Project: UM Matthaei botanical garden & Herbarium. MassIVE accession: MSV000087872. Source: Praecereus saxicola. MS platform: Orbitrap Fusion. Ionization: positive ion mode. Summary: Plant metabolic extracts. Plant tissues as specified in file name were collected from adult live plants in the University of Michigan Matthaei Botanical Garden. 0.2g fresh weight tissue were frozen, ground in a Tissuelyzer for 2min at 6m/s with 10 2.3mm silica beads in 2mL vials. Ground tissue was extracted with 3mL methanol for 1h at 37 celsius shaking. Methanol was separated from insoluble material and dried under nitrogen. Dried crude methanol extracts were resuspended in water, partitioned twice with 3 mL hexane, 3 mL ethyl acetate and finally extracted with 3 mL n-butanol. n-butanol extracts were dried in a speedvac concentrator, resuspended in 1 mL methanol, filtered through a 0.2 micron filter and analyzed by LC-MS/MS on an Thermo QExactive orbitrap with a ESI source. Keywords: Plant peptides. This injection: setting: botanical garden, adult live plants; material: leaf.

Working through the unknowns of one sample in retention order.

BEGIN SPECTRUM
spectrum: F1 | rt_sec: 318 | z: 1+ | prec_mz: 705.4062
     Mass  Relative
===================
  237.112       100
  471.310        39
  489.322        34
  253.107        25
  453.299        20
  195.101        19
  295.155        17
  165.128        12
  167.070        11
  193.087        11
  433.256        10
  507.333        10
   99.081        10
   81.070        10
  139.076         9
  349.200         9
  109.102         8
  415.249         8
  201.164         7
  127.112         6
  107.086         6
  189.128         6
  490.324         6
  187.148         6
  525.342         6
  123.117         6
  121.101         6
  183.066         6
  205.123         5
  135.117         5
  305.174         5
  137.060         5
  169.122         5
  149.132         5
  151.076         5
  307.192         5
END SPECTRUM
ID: Fragments with one fitting formula: 167.070 C9H11O3+, 165.128 C11H17O+, 139.076 C8H11O2+, 135.117 C10H15+, 123.117 C9H15+, 121.101 C9H13+, 109.102 C8H13+, 107.086 C8H11+, 99.081 C6H11O+, 81.070 C6H9+.

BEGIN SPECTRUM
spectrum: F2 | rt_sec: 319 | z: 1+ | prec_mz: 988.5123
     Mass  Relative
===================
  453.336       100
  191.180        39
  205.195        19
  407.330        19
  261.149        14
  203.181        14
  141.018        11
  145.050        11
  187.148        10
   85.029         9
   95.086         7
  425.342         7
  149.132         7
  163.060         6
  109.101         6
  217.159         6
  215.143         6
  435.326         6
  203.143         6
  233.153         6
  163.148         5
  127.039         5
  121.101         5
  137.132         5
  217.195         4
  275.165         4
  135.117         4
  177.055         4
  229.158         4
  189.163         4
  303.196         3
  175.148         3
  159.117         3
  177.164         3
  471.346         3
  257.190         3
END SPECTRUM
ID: [M+NH4]+ of C48H74O20; probably CC1(C)CC2C3=CCC4C5(C)CCC(OC6OC(C(=O)O)C(O)C(O)C6OC6OC(CO)C(O)C(O)C6O)C(C)(C)C5CCC4(C)C3(C)C=CC2(C(=O)O)CC1OC1OC(CO)C(O)C(O)C1O or a near isomer. Confidence 0.77.
Peak formulas, by exact mass: 85.029: C4H5O2+ | 95.086: C7H11+ | 109.101: C8H13+ | 121.101: C9H13+ | 127.039: C6H7O3+ | 135.117: C10H15+ | 137.132: C10H17+ | 141.018: C6H5O4+ | 145.050: C6H9O4+ | 149.132: C11H17+ | 163.060: C6H11O5+ | 163.148: C12H19+ | 187.148: C14H19+ | 191.180: C14H23+ | 203.143: C14H19O+ | 205.195: C15H25+ | 215.143: C15H19O+ | 217.159: C15H21O+ | 217.195: C16H25+ | 233.153: C15H21O2+ | 261.149: C16H21O3+ | 275.165: C17H23O3+ | 407.330: C29H43O+ | 425.342: C29H45O2+ | 435.326: C30H43O2+ | 453.336: C30H45O3+

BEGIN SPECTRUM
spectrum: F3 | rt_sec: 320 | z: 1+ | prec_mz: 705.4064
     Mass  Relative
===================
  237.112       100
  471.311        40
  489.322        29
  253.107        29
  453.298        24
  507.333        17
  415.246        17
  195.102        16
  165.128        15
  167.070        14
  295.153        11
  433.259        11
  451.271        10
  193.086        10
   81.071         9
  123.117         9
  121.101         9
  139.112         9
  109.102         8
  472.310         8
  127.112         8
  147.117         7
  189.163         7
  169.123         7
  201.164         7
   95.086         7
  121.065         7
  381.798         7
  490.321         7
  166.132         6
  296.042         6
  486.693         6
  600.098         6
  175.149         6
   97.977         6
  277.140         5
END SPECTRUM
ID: Fragments with one fitting formula: 169.123 C10H17O2+, 167.070 C9H11O3+, 165.128 C11H17O+, 147.117 C11H15+, 139.112 C9H15O+, 127.112 C8H15O+, 123.117 C9H15+, 121.101 C9H13+, 121.065 C8H9O+.

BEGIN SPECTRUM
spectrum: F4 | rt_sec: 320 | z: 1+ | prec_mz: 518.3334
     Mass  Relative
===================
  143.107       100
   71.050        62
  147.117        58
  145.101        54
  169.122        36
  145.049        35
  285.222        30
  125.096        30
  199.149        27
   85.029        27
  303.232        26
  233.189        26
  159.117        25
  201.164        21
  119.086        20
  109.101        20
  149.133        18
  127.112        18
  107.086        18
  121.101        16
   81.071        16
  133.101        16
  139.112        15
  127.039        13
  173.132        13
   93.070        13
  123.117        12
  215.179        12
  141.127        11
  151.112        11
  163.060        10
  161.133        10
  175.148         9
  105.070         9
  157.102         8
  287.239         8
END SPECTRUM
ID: Tentative composition C26H48NO9+. A better scan would help confirm this. Confidence 0.68.
Peak formulas, by exact mass: 71.050: C4H7O+ | 81.071: C6H9+ | 85.029: C4H5O2+ | 93.070: C7H9+ | 105.070: C8H9+ | 107.086: C8H11+ | 109.101: C8H13+ | 119.086: C9H11+ | 121.101: C9H13+ | 123.117: C9H15+ | 125.096: C8H13O+ | 127.039: C6H7O3+ | 127.112: C8H15O+ | 133.101: C10H13+ | 139.112: C9H15O+ | 141.127: C9H17O+ | 143.107: C8H15O2+ | 145.049: C6H9O4+ | 145.101: C11H13+ | 147.117: C11H15+ | 149.133: C11H17+ | 151.112: C10H15O+ | 157.102: C12H13+ | 159.117: C12H15+ | 161.133: C12H17+ | 163.060: C6H11O5+ | 169.122: C10H17O2+ | 173.132: C13H17+ | 175.148: C13H19+ | 199.149: C15H19+ | 201.164: C15H21+ | 215.179: C16H23+ | 233.189: C16H25O+

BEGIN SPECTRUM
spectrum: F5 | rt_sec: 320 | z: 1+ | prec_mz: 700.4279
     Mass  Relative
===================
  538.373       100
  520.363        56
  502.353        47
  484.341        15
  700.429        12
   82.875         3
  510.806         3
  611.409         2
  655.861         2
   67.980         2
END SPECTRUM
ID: Tentative formulas, best first: C36H62NO12+ 0.15.

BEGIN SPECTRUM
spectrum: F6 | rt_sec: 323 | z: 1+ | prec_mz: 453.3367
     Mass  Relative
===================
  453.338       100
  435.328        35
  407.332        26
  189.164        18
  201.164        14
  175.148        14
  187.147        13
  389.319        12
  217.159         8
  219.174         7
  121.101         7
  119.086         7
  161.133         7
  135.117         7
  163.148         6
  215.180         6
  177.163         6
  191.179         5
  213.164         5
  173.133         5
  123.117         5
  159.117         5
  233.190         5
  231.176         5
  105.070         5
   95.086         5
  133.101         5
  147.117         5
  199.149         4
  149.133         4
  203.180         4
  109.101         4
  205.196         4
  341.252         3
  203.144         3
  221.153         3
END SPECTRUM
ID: Composition C30H45O3+; not identified further. Confidence 1.00.
Peak formulas, by exact mass: 95.086: C7H11+ | 105.070: C8H9+ | 109.101: C8H13+ | 119.086: C9H11+ | 121.101: C9H13+ | 123.117: C9H15+ | 133.101: C10H13+ | 135.117: C10H15+ | 147.117: C11H15+ | 149.133: C11H17+ | 159.117: C12H15+ | 161.133: C12H17+ | 163.148: C12H19+ | 173.133: C13H17+ | 175.148: C13H19+ | 177.163: C13H21+ | 187.147: C14H19+ | 189.164: C14H21+ | 191.179: C14H23+ | 201.164: C15H21+ | 203.144: C14H19O+ | 203.180: C15H23+ | 213.164: C16H21+ | 215.180: C16H23+ | 217.159: C15H21O+ | 219.174: C15H23O+ | 221.153: C14H21O2+ | 233.190: C16H25O+ | 407.332: C29H43O+ loss of CH2O2 | 453.338: C30H45O3+ (precursor)
Ranked candidates: 15% enoxolone, CC1(C(=O)O)CCC2(C)CCC3(C)C(=CC(=O)C4C5(C)CCC(O)C(C)(C)C5CCC43C)C2C1 as [M+H-H2O]+ | 7% CC1(C)CCC2(C(=O)O)CCC3(C)C(C(=O)C=C4C5(C)CC=CC(C)(C)C5CCC43C)C2C1 as [M+H]+ | 6% C=C(C)C1CCC2(C(=O)O)CCC3(C)C(CCC4C5(C)CCC(=O)C(C)(C)C5C(O)CC43C)C12 as [M+H-H2O]+ | 4% CC1(C(=O)O)CCC2(C)CCC3(C)C(=C2C1)CC(=O)C1C2(C)CC=CC(C)(C)C2CCC13C as [M+H]+ (in silico) | 68% something else

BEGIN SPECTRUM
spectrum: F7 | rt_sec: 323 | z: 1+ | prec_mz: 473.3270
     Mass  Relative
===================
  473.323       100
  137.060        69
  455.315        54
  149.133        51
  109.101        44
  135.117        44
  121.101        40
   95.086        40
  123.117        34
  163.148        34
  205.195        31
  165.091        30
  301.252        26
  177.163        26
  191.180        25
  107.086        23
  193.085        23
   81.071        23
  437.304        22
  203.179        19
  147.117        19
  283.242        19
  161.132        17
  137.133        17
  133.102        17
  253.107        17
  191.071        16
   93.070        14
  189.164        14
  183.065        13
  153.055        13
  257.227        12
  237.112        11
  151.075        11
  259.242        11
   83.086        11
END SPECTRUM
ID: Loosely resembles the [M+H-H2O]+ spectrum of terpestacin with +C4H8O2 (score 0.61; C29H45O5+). Tentative formulas, best first: C29H45O5+ 0.78. Under C29H45O5+: peaks explained: 455.315 C29H43O4+, 437.304 C29H41O3+, 301.252 C21H33O+, 283.242 C21H31+, 259.242 C19H31+, 257.227 C19H29+, 253.107 C13H17O5+, 237.112 C13H17O4+, 205.195 C15H25+, 203.179 C15H23+, 193.085 C11H13O3+, 191.180 C14H23+, 191.071 C11H11O3+, 189.164 C14H21+, 183.065 C9H11O4+, 177.163 C13H21+, 165.091 C10H13O2+, 163.148 C12H19+, 161.132 C12H17+, 153.055 C8H9O3+, 151.075 C9H11O2+, 149.133 C11H17+, 147.117 C11H15+, 137.133 C10H17+, 137.060 C8H9O2+, 135.117 C10H15+, 133.102 C10H13+, 123.117 C9H15+, 121.101 C9H13+, 109.101 C8H13+, 107.086 C8H11+, 95.086 C7H11+, 93.070 C7H9+, 83.086 C6H11+, 81.071 C6H9+.

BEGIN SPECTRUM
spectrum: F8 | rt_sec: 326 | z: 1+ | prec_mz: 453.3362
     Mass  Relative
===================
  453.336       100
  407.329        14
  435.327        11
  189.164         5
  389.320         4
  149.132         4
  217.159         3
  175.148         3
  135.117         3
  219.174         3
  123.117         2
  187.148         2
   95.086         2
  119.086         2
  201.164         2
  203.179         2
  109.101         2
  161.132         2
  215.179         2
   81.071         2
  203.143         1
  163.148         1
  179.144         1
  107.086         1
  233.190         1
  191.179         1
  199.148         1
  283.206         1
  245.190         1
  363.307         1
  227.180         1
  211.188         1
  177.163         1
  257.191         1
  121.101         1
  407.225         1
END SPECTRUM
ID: Composition C30H45O3+; not identified further. Confidence 1.00.
Peak formulas, by exact mass: 81.071: C6H9+ | 95.086: C7H11+ | 107.086: C8H11+ | 109.101: C8H13+ | 119.086: C9H11+ | 121.101: C9H13+ | 123.117: C9H15+ | 135.117: C10H15+ | 149.132: C11H17+ | 161.132: C12H17+ | 163.148: C12H19+ | 175.148: C13H19+ | 177.163: C13H21+ | 179.144: C12H19O+ | 187.148: C14H19+ | 189.164: C14H21+ | 191.179: C14H23+ | 199.148: C15H19+ | 201.164: C15H21+ | 203.143: C14H19O+ | 203.179: C15H23+ | 215.179: C16H23+ | 217.159: C15H21O+ | 219.174: C15H23O+ | 227.180: C17H23+ | 233.190: C16H25O+ | 245.190: C17H25O+ | 257.191: C18H25O+ loss of C12H20O2 | 283.206: C20H27O+ loss of C10H18O2 | 389.320: C29H41+ loss of CH2O2 + H2O | 435.327: C30H43O2+ loss of H2O | 453.336: C30H45O3+ (precursor)
Ranked candidates: 15% enoxolone, CC1(C(=O)O)CCC2(C)CCC3(C)C(=CC(=O)C4C5(C)CCC(O)C(C)(C)C5CCC43C)C2C1 as [M+H-H2O]+ | 7% CC1(C)CCC2(C(=O)O)CCC3(C)C(C(=O)C=C4C5(C)CC=CC(C)(C)C5CCC43C)C2C1 as [M+H]+ | 6% C=C(C)C1CCC2(C(=O)O)CCC3(C)C(CCC4C5(C)CCC(=O)C(C)(C)C5C(O)CC43C)C12 as [M+H-H2O]+ | 4% CC1(C(=O)O)CCC2(C)CCC3(C)C(=C2C1)CC(=O)C1C2(C)CC=CC(C)(C)C2CCC13C as [M+H]+ (in silico) | 68% something else

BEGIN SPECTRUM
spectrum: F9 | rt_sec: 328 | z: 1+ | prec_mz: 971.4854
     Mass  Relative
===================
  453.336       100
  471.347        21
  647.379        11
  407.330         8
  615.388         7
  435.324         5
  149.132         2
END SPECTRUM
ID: C48H75O20+; most likely C48H74O20 as [M+H]+. No structure assigned. A better scan would help confirm this. Confidence 0.88.
Peak formulas, by exact mass: 407.330: C29H43O+ | 453.336: C30H45O3+ | 471.347: C30H47O4+ | 615.388: C36H55O8+ | 647.379: C36H55O10+

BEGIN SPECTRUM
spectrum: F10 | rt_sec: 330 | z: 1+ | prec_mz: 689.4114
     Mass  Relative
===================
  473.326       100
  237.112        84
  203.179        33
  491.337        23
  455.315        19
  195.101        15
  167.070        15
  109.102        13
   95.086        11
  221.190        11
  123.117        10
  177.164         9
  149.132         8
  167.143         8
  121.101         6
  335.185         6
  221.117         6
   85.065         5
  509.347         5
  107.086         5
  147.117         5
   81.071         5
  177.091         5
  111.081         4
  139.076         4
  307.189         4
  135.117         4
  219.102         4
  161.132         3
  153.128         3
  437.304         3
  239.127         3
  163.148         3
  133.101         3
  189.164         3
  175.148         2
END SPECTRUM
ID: Tentative formulas, best first: C36H57N4O9+ 0.10. Fragments with one fitting formula: 167.143 C11H19O+, 149.132 C11H17+, 147.117 C11H15+, 123.117 C9H15+, 121.101 C9H13+, 109.102 C8H13+, 107.086 C8H11+, 95.086 C7H11+, 85.065 C5H9O+.

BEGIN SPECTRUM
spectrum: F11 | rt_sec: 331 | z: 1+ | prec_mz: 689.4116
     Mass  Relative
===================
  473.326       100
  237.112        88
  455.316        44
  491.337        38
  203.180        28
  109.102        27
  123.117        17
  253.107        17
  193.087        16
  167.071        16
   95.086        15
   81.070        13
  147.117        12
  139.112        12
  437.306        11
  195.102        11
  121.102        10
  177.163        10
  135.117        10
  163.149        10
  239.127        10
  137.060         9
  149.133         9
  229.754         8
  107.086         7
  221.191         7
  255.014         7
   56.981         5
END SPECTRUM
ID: Fragments with one fitting formula: 149.133 C11H17+, 147.117 C11H15+, 139.112 C9H15O+, 135.117 C10H15+, 81.070 C6H9+.

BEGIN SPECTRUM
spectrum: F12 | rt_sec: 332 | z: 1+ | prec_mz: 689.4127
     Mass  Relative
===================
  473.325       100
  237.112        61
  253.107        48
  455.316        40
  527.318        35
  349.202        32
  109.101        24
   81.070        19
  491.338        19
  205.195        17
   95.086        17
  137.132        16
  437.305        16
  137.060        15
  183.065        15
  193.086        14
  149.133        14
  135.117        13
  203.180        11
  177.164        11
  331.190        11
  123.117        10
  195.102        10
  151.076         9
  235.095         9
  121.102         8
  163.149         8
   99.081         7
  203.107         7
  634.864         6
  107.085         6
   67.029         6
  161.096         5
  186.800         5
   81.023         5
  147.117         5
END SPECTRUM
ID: Fragments with one fitting formula: 163.149 C12H19+, 161.096 C11H13O+, 151.076 C9H11O2+, 149.133 C11H17+, 147.117 C11H15+, 137.132 C10H17+, 137.060 C8H9O2+, 135.117 C10H15+, 123.117 C9H15+, 121.102 C9H13+, 109.101 C8H13+, 107.085 C8H11+, 99.081 C6H11O+, 95.086 C7H11+, 81.070 C6H9+, 67.029 C3H3N2+.

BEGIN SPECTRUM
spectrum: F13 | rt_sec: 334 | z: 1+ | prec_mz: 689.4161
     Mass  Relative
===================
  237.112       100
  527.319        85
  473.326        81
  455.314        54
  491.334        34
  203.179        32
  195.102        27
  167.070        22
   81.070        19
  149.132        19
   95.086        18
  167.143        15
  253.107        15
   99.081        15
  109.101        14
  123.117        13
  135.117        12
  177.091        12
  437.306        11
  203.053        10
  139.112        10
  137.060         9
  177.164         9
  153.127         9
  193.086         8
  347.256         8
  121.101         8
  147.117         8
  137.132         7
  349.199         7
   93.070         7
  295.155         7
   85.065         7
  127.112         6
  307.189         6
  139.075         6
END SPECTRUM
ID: Tentative formulas, best first: C41H57N2O7+ 0.23. Fragments with one fitting formula: 167.143 C11H19O+, 153.127 C10H17O+, 149.132 C11H17+, 147.117 C11H15+, 139.112 C9H15O+, 137.132 C10H17+, 137.060 C8H9O2+, 135.117 C10H15+, 127.112 C8H15O+, 123.117 C9H15+, 121.101 C9H13+, 109.101 C8H13+, 99.081 C6H11O+, 95.086 C7H11+, 93.070 C7H9+, 85.065 C5H9O+.

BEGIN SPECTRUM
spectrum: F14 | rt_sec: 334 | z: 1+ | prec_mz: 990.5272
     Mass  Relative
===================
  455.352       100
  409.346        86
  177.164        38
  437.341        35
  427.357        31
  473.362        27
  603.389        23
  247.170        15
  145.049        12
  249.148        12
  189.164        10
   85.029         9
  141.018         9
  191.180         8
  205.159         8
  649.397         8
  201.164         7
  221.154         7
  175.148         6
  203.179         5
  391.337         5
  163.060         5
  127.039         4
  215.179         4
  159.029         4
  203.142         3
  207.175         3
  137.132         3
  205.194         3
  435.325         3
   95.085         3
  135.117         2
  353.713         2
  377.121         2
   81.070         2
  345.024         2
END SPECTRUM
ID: [M+NH4]+ of C48H76O20; a weak lead is CC1(C)CCC2(C(=O)OC3OC(CO)C(O)C(O)C3O)CCC3(C)C(=CCC4C5(C)CCC(OC6OC(C(=O)O)C(O)C(O)C6OC6OC(CO)C(O)C(O)C6O)C(C)(CO)C5CCC43C)C2C1 or something close to it. Confidence 0.52.
Peak formulas, by exact mass: 85.029: C4H5O2+ | 127.039: C6H7O3+ | 141.018: C6H5O4+ | 145.049: C6H9O4+ | 163.060: C6H11O5+ | 175.148: C13H19+ | 177.164: C13H21+ | 189.164: C14H21+ | 191.180: C14H23+ | 201.164: C15H21+ | 203.179: C15H23+ | 205.159: C14H21O+ | 215.179: C16H23+ | 221.154: C14H21O2+ | 247.170: C16H23O2+ | 249.148: C15H21O3+ | 409.346: C29H45O+ | 427.357: C29H47O2+ | 437.341: C30H45O2+ | 455.352: C30H47O3+ | 473.362: C30H49O4+ | 603.389: C35H55O8+ | 649.397: C36H57O10+
Ranked candidates for C48H76O20 [M+NH4]+: 10% CC1(C)CCC2(C(=O)OC3OC(CO)C(O)C(O)C3O)CCC3(C)C(=CCC4C5(C)CCC(OC6OC(C(=O)O)C(O)C(O)C6OC6OC(CO)C(O)C(O)C6O)C(C)(CO)C5CCC43C)C2C1 | 3% CC1(C)CCC2(C(=O)OC3OC(CO)C(O)C(O)C3O)CCC3(C)C(=CCC4C5(C)CCC(OC6OC(C(=O)O)C(O)C(OC7OC(CO)C(O)C(O)C7O)C6O)C(C)(CO)C5CCC43C)C2C1 | 87% something else

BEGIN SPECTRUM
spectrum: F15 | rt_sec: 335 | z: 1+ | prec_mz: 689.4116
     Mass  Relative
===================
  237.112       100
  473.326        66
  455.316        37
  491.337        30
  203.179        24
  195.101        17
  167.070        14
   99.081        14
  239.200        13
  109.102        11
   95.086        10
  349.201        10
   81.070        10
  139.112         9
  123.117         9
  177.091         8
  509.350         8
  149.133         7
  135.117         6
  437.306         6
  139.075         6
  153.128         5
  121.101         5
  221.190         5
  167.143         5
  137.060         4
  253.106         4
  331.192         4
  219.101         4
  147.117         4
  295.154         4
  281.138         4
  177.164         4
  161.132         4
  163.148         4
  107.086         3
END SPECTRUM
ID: Tentative formulas, best first: C36H57N4O9+ 0.17. Fragments with one fitting formula: 153.128 C10H17O+, 149.133 C11H17+, 139.112 C9H15O+, 139.075 C8H11O2+, 135.117 C10H15+, 123.117 C9H15+, 121.101 C9H13+, 99.081 C6H11O+, 95.086 C7H11+, 81.070 C6H9+.
